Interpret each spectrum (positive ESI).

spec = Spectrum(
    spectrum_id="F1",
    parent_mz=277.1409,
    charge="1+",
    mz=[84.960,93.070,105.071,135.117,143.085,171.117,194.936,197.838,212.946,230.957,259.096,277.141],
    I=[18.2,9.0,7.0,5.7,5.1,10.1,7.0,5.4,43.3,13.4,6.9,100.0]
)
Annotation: Composition C14H22NaO4+; not identified further. This ion alone may not settle the call. Retention time: 4.8 min.

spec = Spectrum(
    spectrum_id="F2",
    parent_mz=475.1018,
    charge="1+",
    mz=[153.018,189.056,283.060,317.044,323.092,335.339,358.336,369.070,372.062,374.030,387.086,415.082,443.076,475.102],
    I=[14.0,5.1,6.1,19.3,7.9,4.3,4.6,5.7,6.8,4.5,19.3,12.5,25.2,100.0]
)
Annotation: Best ion formula, uncertain: C26H19O9+. Confidence 0.71. Retention time: 4.9 min.
Chance of each structure for C26H18O9 [M+H]+: COC(=O)Cc1c(-c2ccccc2)oc2cc(O)c3c(=O)c(O)c(-c4ccc(O)c(O)c4)oc3c12 (0.13); CC(=O)Cc1cc2c(c(O)c1C(=O)O)-c1cc3c(c(O)c1CC2)C(=O)c1c(O)cc(O)cc1C3=O (0.12); none of these (0.75)

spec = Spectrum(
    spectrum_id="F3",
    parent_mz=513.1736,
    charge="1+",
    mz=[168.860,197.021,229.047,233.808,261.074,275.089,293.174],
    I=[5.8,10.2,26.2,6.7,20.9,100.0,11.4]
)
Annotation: Tentative formulas, best first: C26H26N4NaO6+ (84% of fragment height). Retention time: 4.9 min.

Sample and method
Sample origin: Stachytarpheta cayennensis
MS platform: Q Exactive
Latitude and longitude as deposited: 21.62 N, 158.01 W
Material: plant
Extract: methanol-water (4:1)
Method: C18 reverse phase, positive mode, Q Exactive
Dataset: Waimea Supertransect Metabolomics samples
